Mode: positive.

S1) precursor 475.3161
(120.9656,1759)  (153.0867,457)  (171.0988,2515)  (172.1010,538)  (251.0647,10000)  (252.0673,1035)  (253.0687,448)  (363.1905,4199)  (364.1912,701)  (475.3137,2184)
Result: Assigned ions: 363.1905 C15H33NaO6P+, 251.0647 C7H17NaO6P+, 171.0988 C7H16NaO3+. Ion C23H49NaO6P+, likely [M+Na]+ of C23H49O6P; structure open. Class: Organic phosphoric acids and derivatives. Elutes at 8.6 min.

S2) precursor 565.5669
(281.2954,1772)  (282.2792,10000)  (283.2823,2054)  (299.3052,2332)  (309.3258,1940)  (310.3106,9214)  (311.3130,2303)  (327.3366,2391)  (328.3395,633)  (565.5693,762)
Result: [M+H]+ of C36H72N2O2; probably N-[2-(hexadecanoylamino)ethyl]octadecanamide, CCCCCCCCCCCCCCCCCC(=O)NCCNC(=O)CCCCCCCCCCCCCCC or a near isomer. Class: Fatty Acyls. Elutes at 10.3 min.
Ranked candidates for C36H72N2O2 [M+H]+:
- N-[2-(hexadecanoylamino)ethyl]octadecanamide, CCCCCCCCCCCCCCCCCC(=O)NCCNC(=O)CCCCCCCCCCCCCCC 0.73
- other 0.27

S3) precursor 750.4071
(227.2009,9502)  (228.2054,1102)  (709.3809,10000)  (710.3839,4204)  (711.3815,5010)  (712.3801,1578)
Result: Formula candidates: C39H60NO13+ 0.37. Elutes at 9.8 min.

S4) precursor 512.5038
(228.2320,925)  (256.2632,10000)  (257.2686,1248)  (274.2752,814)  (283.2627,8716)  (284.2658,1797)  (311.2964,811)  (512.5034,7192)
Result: Ion formula C32H66NO3+; adduct and structure open. A better scan would help confirm this. Elutes at 9.2 min.

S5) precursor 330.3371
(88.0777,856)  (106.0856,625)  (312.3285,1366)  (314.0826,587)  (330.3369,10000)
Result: Ion formula C20H44NO2+; adduct and structure open. A better scan would help confirm this. Elutes at 6.5 min.

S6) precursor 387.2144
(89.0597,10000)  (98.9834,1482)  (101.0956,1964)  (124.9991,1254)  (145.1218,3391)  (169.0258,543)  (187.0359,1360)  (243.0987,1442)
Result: [M+H]+ of C16H35O8P, probably bis[2-(2-butoxyethoxy)ethyl] hydrogen phosphate, CCCCOCCOCCOP(=O)(O)OCCOCCOCCCC. Class: Organic phosphoric acids and derivatives. Elutes at 4.5 min.
Ranked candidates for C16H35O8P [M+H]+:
- bis[2-(2-butoxyethoxy)ethyl] hydrogen phosphate, CCCCOCCOCCOP(=O)(O)OCCOCCOCCCC 0.70
- other 0.30

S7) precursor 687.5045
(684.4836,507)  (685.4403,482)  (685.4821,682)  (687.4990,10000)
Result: Likely inorganic or metal-containing ion. A better scan would help confirm this. Elutes at 8.8 min.

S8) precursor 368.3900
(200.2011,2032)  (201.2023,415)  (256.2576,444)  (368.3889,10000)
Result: [M+H]+ of C24H49NO; probably N-dodecyldodecanamide, CCCCCCCCCCCCNC(=O)CCCCCCCCCCC or a near isomer. A better scan would help confirm this. Elutes at 9.7 min.
Ranked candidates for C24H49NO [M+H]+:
- N-dodecyldodecanamide, CCCCCCCCCCCCNC(=O)CCCCCCCCCCC 0.72
- other 0.28

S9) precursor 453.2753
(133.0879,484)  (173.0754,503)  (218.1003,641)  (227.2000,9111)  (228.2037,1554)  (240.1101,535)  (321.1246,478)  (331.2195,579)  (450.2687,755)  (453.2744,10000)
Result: Tentatively Repaglinide, CCOc1cc(CC(=O)NC(CC(C)C)c2ccccc2N2CCCCC2)ccc1C(=O)O (C27H36N2O4, [M+H]+). A better scan would help confirm this. Elutes at 7.0 min.
Ranked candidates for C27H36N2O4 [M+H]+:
- Repaglinide, CCOc1cc(CC(=O)NC(CC(C)C)c2ccccc2N2CCCCC2)ccc1C(=O)O 0.56
- other 0.44

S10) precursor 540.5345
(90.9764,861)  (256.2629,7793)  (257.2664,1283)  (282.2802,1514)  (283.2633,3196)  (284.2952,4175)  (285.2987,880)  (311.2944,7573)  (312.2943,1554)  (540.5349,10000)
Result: Ion formula C34H70NO3+; adduct and structure open. A better scan would help confirm this. Elutes at 10.5 min.

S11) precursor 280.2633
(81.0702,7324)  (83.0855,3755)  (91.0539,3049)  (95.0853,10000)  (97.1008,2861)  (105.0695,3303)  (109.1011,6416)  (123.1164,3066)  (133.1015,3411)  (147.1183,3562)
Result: Probably FA 18:2 amide, C18H33NO, as [M+H]+. Elutes at 7.6 min.

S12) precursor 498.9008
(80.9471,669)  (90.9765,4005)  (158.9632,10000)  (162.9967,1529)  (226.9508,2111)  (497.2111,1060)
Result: Probably not a sample metabolite as such: salt cluster ion, C7H3O10F6Na6+. Elutes at 11.5 min.

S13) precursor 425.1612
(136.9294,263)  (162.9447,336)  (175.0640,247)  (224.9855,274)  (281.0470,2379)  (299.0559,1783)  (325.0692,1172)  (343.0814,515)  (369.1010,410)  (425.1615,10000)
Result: Likely metal adduct ion. Elutes at 4.5 min.

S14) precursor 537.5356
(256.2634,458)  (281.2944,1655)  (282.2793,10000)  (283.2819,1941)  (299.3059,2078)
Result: [M+H]+ of C34H68N2O2; a weak lead is N-[2-(hexadecanoylamino)ethyl]hexadecanamide, CCCCCCCCCCCCCCCC(=O)NCCNC(=O)CCCCCCCCCCCCCCC or something close to it. Class: Fatty Acyls. Elutes at 11.7 min.
Ranked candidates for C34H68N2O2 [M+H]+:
- N-[2-(hexadecanoylamino)ethyl]hexadecanamide, CCCCCCCCCCCCCCCC(=O)NCCNC(=O)CCCCCCCCCCCCCCC 0.68
- other 0.32

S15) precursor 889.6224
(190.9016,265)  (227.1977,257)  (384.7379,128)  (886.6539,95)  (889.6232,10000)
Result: Best ion formula, uncertain: C46H90NaO14+. A better scan would help confirm this. Elutes at 9.7 min.

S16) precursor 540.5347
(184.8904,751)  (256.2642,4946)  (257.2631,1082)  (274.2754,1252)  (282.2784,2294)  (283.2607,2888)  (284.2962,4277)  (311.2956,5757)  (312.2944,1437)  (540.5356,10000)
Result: Ion formula C34H70NO3+; adduct and structure open. A better scan would help confirm this. Elutes at 10.0 min.

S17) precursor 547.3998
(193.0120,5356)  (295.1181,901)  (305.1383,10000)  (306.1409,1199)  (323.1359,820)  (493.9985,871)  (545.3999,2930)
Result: Peaks explained: 305.1383 C17H21O5+, 295.1181 C15H19O6+, 193.0120 C9H5O5+. Ion C33H55O6+, likely [M+H]+ of C33H54O6; structure open. Class: Benzene and substituted derivatives. Elutes at 10.7 min.
Ranked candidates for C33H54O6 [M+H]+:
- Tris(2-ethylhexyl)trimellitate, CCCCC(CC)COC(=O)c1ccc(C(=O)OCC(CC)CCCC)c(C(=O)OCC(CC)CCCC)c1 0.27
- trioctyl benzene-1,2,4-tricarboxylate, CCCCCCCCOC(=O)c1ccc(C(=O)OCCCCCCCC)c(C(=O)OCCCCCCCC)c1 0.19
- tris(6-methylheptyl) benzene-1,2,4-tricarboxylate, CC(C)CCCCCOC(=O)c1ccc(C(=O)OCCCCCC(C)C)c(C(=O)OCCCCCC(C)C)c1 0.05
- trioctan-2-yl benzene-1,2,4-tricarboxylate, CCCCCCC(C)OC(=O)c1ccc(C(=O)OC(C)CCCCCC)c(C(=O)OC(C)CCCCCC)c1 0.04
- other 0.45

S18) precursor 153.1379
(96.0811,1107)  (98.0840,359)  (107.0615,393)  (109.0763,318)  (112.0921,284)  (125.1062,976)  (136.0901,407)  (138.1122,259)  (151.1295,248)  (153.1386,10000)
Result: Losses from the precursor: C2H4 to 125.1062. Fragments with one fitting formula: 109.0763 C6H9N2+, 96.0811 C6H10N+. Elutes at 12.1 min.

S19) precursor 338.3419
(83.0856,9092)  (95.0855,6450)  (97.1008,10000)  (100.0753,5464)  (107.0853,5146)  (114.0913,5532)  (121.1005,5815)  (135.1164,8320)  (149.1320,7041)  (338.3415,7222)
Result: Ion C22H44NO+, likely [M+H]+ of C22H43NO; structure open. Class: Fatty Acyls. Elutes at 9.2 min.

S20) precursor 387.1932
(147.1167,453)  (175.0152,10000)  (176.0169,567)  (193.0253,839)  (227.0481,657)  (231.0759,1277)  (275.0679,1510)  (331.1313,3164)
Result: Peaks explained: 331.1313 C15H24O6P+, 175.0152 C6H8O4P+. Best ion formula, uncertain: C19H32O6P+. Elutes at 5.8 min.
Ranked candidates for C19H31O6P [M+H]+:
- CC(C)(C)c1ccc(OP2(=O)OCC(CO)(CO)CO2)c(C(C)(C)C)c1 (in silico) 0.18
- other 0.82

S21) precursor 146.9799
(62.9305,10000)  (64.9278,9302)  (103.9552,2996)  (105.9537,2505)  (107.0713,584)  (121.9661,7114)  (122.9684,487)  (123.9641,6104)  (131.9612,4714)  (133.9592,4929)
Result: Likely inorganic or metal-containing ion. Elutes at 12.1 min.

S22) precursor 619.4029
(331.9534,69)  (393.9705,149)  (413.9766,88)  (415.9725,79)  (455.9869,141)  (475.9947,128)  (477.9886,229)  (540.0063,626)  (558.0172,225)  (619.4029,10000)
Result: Best ion formula, uncertain: C30H60NaO11+. Elutes at 7.0 min.

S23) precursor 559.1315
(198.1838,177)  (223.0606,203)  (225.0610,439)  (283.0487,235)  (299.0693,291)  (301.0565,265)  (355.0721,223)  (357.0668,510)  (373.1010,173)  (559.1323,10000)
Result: Likely siloxane background ion. A better scan would help confirm this. Elutes at 8.4 min.

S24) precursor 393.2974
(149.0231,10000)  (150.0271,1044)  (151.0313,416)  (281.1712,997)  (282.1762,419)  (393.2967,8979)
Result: Ion C22H42NaO4+, likely [M+Na]+ of C22H42O4; structure open. Elutes at 9.1 min.

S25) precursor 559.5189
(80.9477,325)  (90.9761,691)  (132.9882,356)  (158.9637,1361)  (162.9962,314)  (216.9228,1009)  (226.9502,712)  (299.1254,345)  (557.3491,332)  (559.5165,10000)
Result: Ion formula C34H68N2NaO2+; adduct and structure open. This ion alone may not settle the call. Elutes at 11.6 min.

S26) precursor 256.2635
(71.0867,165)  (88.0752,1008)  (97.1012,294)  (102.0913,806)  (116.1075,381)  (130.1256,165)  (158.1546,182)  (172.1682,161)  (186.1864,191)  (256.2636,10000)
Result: [M+H]+ of C16H33NO; probably Palmitamide, CCCCCCCCCCCCCCCC(N)=O or a near isomer. Class: Fatty Acyls. Elutes at 7.9 min.
Ranked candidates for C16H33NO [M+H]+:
- Palmitamide, CCCCCCCCCCCCCCCC(N)=O 0.75
- other 0.25

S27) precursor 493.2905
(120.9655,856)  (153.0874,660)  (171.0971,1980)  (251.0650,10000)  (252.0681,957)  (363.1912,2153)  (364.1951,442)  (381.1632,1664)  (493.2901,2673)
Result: Ion C22H47NaO8P+, likely [M+Na]+ of C22H47O8P; structure open. Elutes at 7.1 min.

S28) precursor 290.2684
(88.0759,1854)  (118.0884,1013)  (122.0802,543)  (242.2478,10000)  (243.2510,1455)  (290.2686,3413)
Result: Peaks explained: 242.2478 C15H32NO+, 122.0802 C4H12NO3+, 88.0759 C4H10NO+. Ion C16H36NO3+, likely [M+H]+ of C16H35NO3; structure open. Class: Organonitrogen compounds. Elutes at 5.4 min.
Ranked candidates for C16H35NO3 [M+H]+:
- N,N-bis(2-hydroxyethyl)dodecan-1-amine oxide, CCCCCCCCCCCC[N+]([O-])(CCO)CCO 0.46
- other 0.54

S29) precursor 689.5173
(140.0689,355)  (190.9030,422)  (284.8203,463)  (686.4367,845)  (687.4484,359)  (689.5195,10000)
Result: Likely inorganic or metal-containing ion. A better scan would help confirm this. Elutes at 9.3 min.

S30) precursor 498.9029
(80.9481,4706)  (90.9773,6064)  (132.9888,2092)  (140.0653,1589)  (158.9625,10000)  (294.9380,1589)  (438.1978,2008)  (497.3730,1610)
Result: Likely inorganic or metal-containing ion. A better scan would help confirm this. Elutes at 10.9 min.

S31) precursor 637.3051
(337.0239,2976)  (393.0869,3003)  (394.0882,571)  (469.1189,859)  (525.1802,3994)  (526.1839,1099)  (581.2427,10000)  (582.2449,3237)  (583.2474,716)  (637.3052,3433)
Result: Best ion formula, uncertain: C33H51O8P2+. Elutes at 8.2 min.
Ranked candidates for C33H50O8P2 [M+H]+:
- CC(C)(C)c1ccc(OP2(=O)OCC3(CO2)COP(=O)(Oc2ccc(C(C)(C)C)cc2C(C)(C)C)OC3)c(C(C)(C)C)c1 0.47
- other 0.53

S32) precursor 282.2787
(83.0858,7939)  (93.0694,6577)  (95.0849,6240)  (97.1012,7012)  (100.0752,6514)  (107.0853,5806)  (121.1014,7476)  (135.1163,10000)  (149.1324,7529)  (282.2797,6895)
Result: Fragment formulas: 149.1324 C11H17+, 135.1163 C10H15+, 121.1014 C9H13+, 83.0858 C6H11+. Ion C18H36NO+, likely [M+H]+ of C18H35NO; structure open. Class: Fatty Acyls. Elutes at 8.0 min.

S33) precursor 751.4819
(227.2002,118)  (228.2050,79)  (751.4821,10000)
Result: [M+Na]+ of C36H72O14; a weak lead is CCCCCCCCCCCC(=O)OCCOCCOCCOCCOCCOCCOCCOCCOCCOCCOCCOCCO or something close to it. Elutes at 7.0 min.
Ranked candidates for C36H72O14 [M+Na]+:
- CCCCCCCCCCCC(=O)OCCOCCOCCOCCOCCOCCOCCOCCOCCOCCOCCOCCO 0.58
- other 0.42

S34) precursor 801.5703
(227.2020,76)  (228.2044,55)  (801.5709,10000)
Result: Best ion formula, uncertain: C42H82NaO12+. This ion alone may not settle the call. Elutes at 9.8 min.

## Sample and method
Source given for the study: Marine Sediment
Acquired on: impact
This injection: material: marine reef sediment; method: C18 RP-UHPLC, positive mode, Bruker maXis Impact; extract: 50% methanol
Dataset: SEED Sediment Samples Dec 2018
Tags: Marine Sediment, Reef, Soil
MassIVE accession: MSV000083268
